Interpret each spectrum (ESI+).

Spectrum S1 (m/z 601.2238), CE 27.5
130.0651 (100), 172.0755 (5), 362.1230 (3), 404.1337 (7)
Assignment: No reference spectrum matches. Tentative formulas, best first: C26H37N2O14+ (score 0.44, explains 95%). By mass alone: 130.0651 C9H8N+.

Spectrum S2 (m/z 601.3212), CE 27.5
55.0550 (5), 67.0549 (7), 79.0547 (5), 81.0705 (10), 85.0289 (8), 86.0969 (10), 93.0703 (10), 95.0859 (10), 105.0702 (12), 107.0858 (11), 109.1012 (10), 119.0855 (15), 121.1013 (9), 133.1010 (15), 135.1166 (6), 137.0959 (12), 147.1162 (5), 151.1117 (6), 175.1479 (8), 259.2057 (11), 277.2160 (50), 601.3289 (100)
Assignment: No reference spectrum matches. Formula: undetermined. Mass differences fit C12H20O10 to 277.2160. By mass alone: 135.1166 C10H15+, 133.1010 C10H13+, 121.1013 C9H13+, 119.0855 C9H11+, 109.1012 C8H13+, 107.0858 C8H11+, 105.0702 C8H9+, 95.0859 C7H11+, 93.0703 C7H9+, 86.0969 C5H12N+, 85.0289 C4H5O2+, 81.0705 C6H9+, 79.0547 C6H7+, 67.0549 C5H7+, 55.0550 C4H7+.

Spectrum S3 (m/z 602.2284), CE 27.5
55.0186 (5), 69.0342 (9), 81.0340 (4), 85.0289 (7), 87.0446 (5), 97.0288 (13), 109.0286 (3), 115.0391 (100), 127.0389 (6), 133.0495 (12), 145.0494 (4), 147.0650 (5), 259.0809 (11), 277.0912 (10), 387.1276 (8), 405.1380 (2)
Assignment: C23H40NO17+; most likely C23H36O17 as [M+NH4]+. No structure assigned. Estimated probability 0.87.
Peak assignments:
  277.0912 C11H17O8+
  259.0809 C11H15O7+
  147.0650 C6H11O4+
  133.0495 C5H9O4+
  127.0389 C6H7O3+
  115.0391 C5H7O3+
  97.0288 C5H5O2+
  87.0446 C4H7O2+
  85.0289 C4H5O2+
  69.0342 C4H5O+
  55.0186 C3H3O+

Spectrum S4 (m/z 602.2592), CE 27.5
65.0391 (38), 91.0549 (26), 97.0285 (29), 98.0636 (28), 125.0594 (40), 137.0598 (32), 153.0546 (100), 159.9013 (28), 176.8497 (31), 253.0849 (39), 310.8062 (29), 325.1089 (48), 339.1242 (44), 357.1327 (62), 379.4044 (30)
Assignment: [M+NH4]+ of C31H36O11; best candidate, uncertain: buddlenol B, COc1cc(C(O)C(CO)Oc2c(OC)cc(C3Oc4c(OC)cc(C=CCO)cc4C3CO)cc2OC)ccc1O. Estimated probability 0.56.
Possible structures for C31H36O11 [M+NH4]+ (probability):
  buddlenol B, COc1cc(C(O)C(CO)Oc2c(OC)cc(C3Oc4c(OC)cc(C=CCO)cc4C3CO)cc2OC)ccc1O (0.56)
  other (0.44)
Peak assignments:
  357.1327 C20H21O6+
  339.1242 C20H19O5+
  325.1089 C19H17O5+
  153.0546 C8H9O3+
  137.0598 C8H9O2+
  125.0594 C7H9O2+
  97.0285 C5H5O2+
  91.0549 C7H7+
  65.0391 C5H5+

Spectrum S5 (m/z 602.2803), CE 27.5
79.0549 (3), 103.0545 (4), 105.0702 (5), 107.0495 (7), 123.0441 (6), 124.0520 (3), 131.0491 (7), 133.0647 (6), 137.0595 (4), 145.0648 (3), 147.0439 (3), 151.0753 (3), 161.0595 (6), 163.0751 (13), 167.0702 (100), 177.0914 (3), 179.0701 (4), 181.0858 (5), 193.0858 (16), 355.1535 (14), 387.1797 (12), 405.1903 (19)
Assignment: [M+NH4]+ of C28H40O13; a weak lead is COc1cc(CC(CO)C(COC2OC(CO)C(O)C(O)C2O)Cc2cc(OC)c(O)c(OC)c2)cc(OC)c1O or something close to it. Estimated probability 0.51.
Possible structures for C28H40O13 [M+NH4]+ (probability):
  COc1cc(CC(CO)C(COC2OC(CO)C(O)C(O)C2O)Cc2cc(OC)c(O)c(OC)c2)cc(OC)c1O (0.23)
  COCC(Cc1cc(OC)c(O)c(OC)c1)C(COC1OC(CO)C(O)C(O)C1O)Cc1cc(O)c(O)c(OC)c1 (0.04)
  COc1cc(CC(CO)C(CO)Cc2cc(OC)c(OC3OC(CO)C(O)C(O)C3O)c(OC)c2)cc(OC)c1O (0.03)
  other (0.70)
Peak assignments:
  405.1903 C22H29O7+
  193.0858 C11H13O3+
  181.0858 C10H13O3+
  167.0702 C9H11O3+
  163.0751 C10H11O2+
  161.0595 C10H9O2+
  133.0647 C9H9O+
  131.0491 C9H7O+
  123.0441 C7H7O2+
  107.0495 C7H7O+
  105.0702 C8H9+
  103.0545 C8H7+

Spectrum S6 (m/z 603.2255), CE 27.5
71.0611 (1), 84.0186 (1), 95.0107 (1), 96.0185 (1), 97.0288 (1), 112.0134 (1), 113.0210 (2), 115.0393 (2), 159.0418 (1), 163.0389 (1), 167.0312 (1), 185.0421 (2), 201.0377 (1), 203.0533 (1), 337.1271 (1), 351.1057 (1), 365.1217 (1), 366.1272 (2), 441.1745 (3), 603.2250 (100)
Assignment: Best ion formula, uncertain: C25H40NaO15+. Estimated probability 0.51.
Peak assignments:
  603.2250 C25H40NaO15+ (precursor)
  441.1745 C19H30NaO10+
  366.1272 C16H23NaO8+•
  365.1217 C16H22NaO8+
  351.1057 C15H20NaO8+
  203.0533 C6H12NaO6+
  201.0377 C6H10NaO6+
  185.0421 C6H10NaO5+
  167.0312 C6H8NaO4+
  163.0389 C9H7O3+
  159.0418 C8H8NaO2+
  115.0393 C5H7O3+
  113.0210 C3H6NaO3+
  97.0288 C5H5O2+
  95.0107 C3H4NaO2+

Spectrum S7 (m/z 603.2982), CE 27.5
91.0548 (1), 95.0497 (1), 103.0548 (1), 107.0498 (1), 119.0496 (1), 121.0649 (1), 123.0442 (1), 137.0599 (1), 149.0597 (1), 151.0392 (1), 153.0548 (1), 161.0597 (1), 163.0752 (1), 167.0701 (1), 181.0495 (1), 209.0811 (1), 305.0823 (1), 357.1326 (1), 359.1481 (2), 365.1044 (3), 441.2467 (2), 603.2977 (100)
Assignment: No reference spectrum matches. Tentative formulas, best first: C33H47O8S+ (score 0.60, explains 100%). If right, neutral C33H46O8S, [M+H]+. Under C33H47O8S+: main product ions: 365.1044 C18H21O6S+, 359.1481 C20H23O6+, 357.1326 C20H21O6+, 305.0823 C19H13O4+, 209.0811 C11H13O4+, 181.0495 C9H9O4+, 167.0701 C9H11O3+, 163.0752 C10H11O2+, 161.0597 C10H9O2+, 153.0548 C8H9O3+, 151.0392 C8H7O3+, 149.0597 C9H9O2+, 137.0599 C8H9O2+, 123.0442 C7H7O2+, 121.0649 C8H9O+, 119.0496 C8H7O+, 107.0498 C7H7O+, 103.0548 C8H7+, 95.0497 C6H7O+, 91.0548 C7H7+. Mass differences fit C6H10O5 to 441.2467.

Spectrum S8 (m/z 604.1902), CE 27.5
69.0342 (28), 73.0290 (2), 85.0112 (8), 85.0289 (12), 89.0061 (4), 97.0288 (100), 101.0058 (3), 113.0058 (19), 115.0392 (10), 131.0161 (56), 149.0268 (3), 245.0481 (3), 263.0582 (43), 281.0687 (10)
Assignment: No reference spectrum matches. Tentative formulas, best first: C22H38NO16S+ (score 0.11, explains 100%). By mass alone: 115.0392 C5H7O3+, 97.0288 C5H5O2+, 85.0289 C4H5O2+, 69.0342 C4H5O+.

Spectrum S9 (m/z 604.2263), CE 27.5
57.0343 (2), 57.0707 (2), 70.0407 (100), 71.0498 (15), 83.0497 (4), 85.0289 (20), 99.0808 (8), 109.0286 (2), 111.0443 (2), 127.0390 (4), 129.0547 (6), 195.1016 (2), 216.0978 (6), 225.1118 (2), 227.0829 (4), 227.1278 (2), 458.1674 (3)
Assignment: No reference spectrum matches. Formula: undetermined. By mass alone: 129.0547 C6H9O3+, 99.0808 C6H11O+, 85.0289 C4H5O2+, 71.0498 C4H7O+.

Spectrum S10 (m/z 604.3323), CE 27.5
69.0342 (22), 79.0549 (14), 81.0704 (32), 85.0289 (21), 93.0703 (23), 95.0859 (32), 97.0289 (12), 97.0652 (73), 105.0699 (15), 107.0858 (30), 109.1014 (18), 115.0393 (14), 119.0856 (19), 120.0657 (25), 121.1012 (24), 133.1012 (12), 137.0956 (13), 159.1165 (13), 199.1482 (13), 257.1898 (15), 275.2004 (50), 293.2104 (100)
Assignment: Best ion formula, uncertain: C29H50NO12+. Estimated probability 0.81.
Peak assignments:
  293.2104 C18H29O3+
  275.2004 C18H27O2+
  257.1898 C18H25O+
  199.1482 C15H19+
  159.1165 C12H15+
  137.0956 C9H13O+
  133.1012 C10H13+
  121.1012 C9H13+
  120.0657 C4H10NO3+
  119.0856 C9H11+
  115.0393 C5H7O3+
  109.1014 C8H13+
  107.0858 C8H11+
  105.0699 C8H9+
  97.0652 C6H9O+
  97.0289 C5H5O2+
  95.0859 C7H11+
  93.0703 C7H9+
  85.0289 C4H5O2+
  81.0704 C6H9+
  79.0549 C6H7+
  69.0342 C4H5O+

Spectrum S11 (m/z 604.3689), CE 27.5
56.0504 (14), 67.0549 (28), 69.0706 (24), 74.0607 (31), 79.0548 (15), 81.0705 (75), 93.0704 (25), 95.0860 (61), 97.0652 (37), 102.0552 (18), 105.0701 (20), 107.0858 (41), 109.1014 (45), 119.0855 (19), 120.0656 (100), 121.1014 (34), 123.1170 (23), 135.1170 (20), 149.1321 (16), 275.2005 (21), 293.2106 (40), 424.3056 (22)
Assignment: Best ion formula, uncertain: C30H54NO11+. Estimated probability 0.61.
Peak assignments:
  424.3056 C24H42NO5+
  293.2106 C18H29O3+
  275.2005 C18H27O2+
  149.1321 C11H17+
  135.1170 C10H15+
  123.1170 C9H15+
  121.1014 C9H13+
  120.0656 C4H10NO3+
  119.0855 C9H11+
  109.1014 C8H13+
  107.0858 C8H11+
  105.0701 C8H9+
  102.0552 C4H8NO2+
  97.0652 C6H9O+
  95.0860 C7H11+
  93.0704 C7H9+
  81.0705 C6H9+
  79.0548 C6H7+
  74.0607 C3H8NO+
  69.0706 C5H9+
  67.0549 C5H7+
  56.0504 C3H6N+

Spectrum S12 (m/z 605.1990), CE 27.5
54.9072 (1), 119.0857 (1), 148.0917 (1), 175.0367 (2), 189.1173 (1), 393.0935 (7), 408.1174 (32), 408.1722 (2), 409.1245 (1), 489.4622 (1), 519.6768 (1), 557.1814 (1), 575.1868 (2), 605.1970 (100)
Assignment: [M+Na]+ of C31H34O11; a weak lead is buddlenol A, COc1cc(C(O)C(CO)Oc2c(OC)cc(C3Oc4c(OC)cc(C=CC=O)cc4C3CO)cc2OC)ccc1O or something close to it. Estimated probability 0.51.
Possible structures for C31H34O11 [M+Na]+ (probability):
  buddlenol A, COc1cc(C(O)C(CO)Oc2c(OC)cc(C3Oc4c(OC)cc(C=CC=O)cc4C3CO)cc2OC)ccc1O (0.41)
  other (0.59)
Peak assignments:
  605.1970 C31H34NaO11+ (precursor)
  575.1868 C30H32NaO10+
  409.1245 C21H22NaO7+
  408.1174 C21H21NaO7+•
  393.0935 C20H18NaO7+
  175.0367 C8H8NaO3+

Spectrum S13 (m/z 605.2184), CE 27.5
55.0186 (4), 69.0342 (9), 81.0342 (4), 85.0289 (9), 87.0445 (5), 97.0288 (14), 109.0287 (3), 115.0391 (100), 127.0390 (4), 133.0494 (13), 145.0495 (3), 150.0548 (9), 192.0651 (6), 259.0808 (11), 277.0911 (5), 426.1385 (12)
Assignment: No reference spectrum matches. Tentative formulas, best first: C25H37N2O15+ (score 0.47, explains 100%). By mass alone: 115.0391 C5H7O3+, 97.0288 C5H5O2+, 87.0445 C4H7O2+, 85.0289 C4H5O2+, 69.0342 C4H5O+.

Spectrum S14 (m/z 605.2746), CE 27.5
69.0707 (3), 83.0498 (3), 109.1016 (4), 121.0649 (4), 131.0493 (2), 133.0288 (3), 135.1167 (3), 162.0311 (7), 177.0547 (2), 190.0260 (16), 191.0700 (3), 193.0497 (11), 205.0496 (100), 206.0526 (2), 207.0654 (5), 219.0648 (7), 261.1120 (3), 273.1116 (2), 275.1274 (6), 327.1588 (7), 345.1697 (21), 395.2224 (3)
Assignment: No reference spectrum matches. Tentative formulas, best first: C35H41O9+ (score 0.64, explains 97%). If right, neutral C35H40O9, [M+H]+. Under C35H41O9+: fragments: 345.1697 C20H25O5+, 327.1588 C20H23O4+, 275.1274 C16H19O4+, 219.0648 C12H11O4+, 207.0654 C11H11O4+, 205.0496 C11H9O4+, 193.0497 C10H9O4+, 121.0649 C8H9O+.

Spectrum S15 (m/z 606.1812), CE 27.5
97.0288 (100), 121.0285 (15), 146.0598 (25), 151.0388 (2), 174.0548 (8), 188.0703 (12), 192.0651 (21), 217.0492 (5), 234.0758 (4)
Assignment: Best ion formula, uncertain: C28H32NO14+. Estimated probability 0.60.
Peak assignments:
  217.0492 C12H9O4+
  192.0651 C10H10NO3+
  188.0703 C11H10NO2+
  174.0548 C10H8NO2+
  146.0598 C9H8NO+
  121.0285 C7H5O2+
  97.0288 C5H5O2+

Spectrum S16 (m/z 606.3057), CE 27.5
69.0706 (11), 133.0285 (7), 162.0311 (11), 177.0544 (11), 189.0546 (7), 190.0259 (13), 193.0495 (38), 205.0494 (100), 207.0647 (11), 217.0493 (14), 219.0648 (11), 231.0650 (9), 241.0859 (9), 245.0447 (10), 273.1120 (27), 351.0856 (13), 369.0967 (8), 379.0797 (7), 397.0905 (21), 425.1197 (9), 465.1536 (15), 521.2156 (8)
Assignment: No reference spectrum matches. Tentative formulas, best first: C35H44NO8+ (score 0.46, explains 96%). By mass alone: 69.0706 C5H9+.

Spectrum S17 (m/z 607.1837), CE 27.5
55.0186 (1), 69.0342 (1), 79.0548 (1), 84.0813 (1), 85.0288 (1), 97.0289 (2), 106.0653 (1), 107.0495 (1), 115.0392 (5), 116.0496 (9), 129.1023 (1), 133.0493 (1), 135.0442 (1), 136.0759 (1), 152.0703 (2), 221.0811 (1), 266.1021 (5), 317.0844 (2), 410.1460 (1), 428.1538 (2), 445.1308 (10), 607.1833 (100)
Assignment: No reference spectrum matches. Tentative formulas, best first: C21H31N6O15+ (score 0.27, explains 100%). Mass differences fit C6H10O5 to 445.1308. By mass alone: 136.0759 C8H10NO+, 129.1023 C6H13N2O+, 116.0496 C8H6N+, 115.0392 C5H7O3+, 107.0495 C7H7O+, 106.0653 C7H8N+, 97.0289 C5H5O2+, 85.0288 C4H5O2+, 84.0813 C5H10N+, 79.0548 C6H7+, 69.0342 C4H5O+, 55.0186 C3H3O+.

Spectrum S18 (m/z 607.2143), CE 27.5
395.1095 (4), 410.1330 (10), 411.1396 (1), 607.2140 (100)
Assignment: C31H36NaO11+; most likely C31H36O11 as [M+Na]+. No structure assigned. Estimated probability 0.96.
Possible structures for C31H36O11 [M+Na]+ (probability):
  buddlenol B, COc1cc(C(O)C(CO)Oc2c(OC)cc(C3Oc4c(OC)cc(C=CCO)cc4C3CO)cc2OC)ccc1O (0.25)
  Hedyotol C, COc1cc(C(O)C(CO)Oc2c(OC)cc(C3OCC4C(c5ccc(O)c(OC)c5)OCC34)cc2OC)ccc1O (0.23)
  other (0.52)
Peak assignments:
  607.2140 C31H36NaO11+ (precursor)
  410.1330 C21H23NaO7+•
  395.1095 C20H20NaO7+

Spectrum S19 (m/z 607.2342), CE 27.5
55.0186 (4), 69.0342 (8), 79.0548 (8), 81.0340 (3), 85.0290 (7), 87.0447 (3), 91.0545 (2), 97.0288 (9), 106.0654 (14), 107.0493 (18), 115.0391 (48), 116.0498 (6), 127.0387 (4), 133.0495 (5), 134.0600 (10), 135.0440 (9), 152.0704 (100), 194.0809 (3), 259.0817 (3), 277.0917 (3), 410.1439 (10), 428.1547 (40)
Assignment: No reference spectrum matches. Tentative formulas, best first: C25H39N2O15+ (score 0.49, explains 100%). By mass alone: 116.0498 C8H6N+, 115.0391 C5H7O3+, 107.0493 C7H7O+, 106.0654 C7H8N+, 97.0288 C5H5O2+, 85.0290 C4H5O2+, 79.0548 C6H7+, 69.0342 C4H5O+.

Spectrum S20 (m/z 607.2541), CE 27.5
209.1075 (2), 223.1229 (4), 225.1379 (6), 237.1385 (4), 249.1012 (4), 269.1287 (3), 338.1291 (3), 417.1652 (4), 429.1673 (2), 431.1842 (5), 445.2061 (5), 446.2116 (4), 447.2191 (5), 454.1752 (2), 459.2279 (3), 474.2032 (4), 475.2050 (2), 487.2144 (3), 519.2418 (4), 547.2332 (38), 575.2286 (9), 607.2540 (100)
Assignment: Best ion formula, uncertain: C35H35N4O6+. Estimated probability 0.82.
Peak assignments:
  607.2540 C35H35N4O6+ (precursor)
  575.2286 C34H31N4O5+
  547.2332 C33H31N4O4+
  474.2032 C27H28N3O5+
  459.2279 C28H31N2O4+
  454.1752 C27H24N3O4+
  446.2116 C31H28NO2+
  445.2061 C31H27NO2+•
  417.1652 C33H21+
  338.1291 C22H16N3O+
  269.1287 C16H17N2O2+
  237.1385 C16H17N2+
  225.1379 C15H17N2+
  223.1229 C15H15N2+
  209.1075 C14H13N2+

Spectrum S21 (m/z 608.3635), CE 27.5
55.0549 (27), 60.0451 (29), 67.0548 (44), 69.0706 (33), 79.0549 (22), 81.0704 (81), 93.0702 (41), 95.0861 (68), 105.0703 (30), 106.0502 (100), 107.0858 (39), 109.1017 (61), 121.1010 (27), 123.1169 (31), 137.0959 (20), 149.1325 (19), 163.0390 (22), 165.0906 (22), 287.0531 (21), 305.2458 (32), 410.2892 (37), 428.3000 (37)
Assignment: Best ion formula, uncertain: C29H54NO12+. Estimated probability 0.59.
Peak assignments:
  428.3000 C23H42NO6+
  410.2892 C23H40NO5+
  165.0906 C10H13O2+
  163.0390 C9H7O3+
  149.1325 C11H17+
  137.0959 C9H13O+
  123.1169 C9H15+
  121.1010 C9H13+
  109.1017 C8H13+
  107.0858 C8H11+
  106.0502 C3H8NO3+
  105.0703 C8H9+
  95.0861 C7H11+
  93.0702 C7H9+
  81.0704 C6H9+
  79.0549 C6H7+
  69.0706 C5H9+
  67.0548 C5H7+
  60.0451 C2H6NO+
  55.0549 C4H7+

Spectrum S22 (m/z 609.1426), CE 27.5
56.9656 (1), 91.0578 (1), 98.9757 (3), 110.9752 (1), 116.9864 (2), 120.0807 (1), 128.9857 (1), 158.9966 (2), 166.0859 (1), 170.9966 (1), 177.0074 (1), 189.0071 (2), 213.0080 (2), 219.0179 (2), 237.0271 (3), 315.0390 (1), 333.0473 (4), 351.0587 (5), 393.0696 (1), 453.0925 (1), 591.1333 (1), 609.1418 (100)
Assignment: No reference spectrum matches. Formula: undetermined. Mass differences fit H2O to 591.1333. By mass alone: 120.0807 C8H10N+.

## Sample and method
Study organism: Clematis chinensis
Instrument: Q Exactive
Data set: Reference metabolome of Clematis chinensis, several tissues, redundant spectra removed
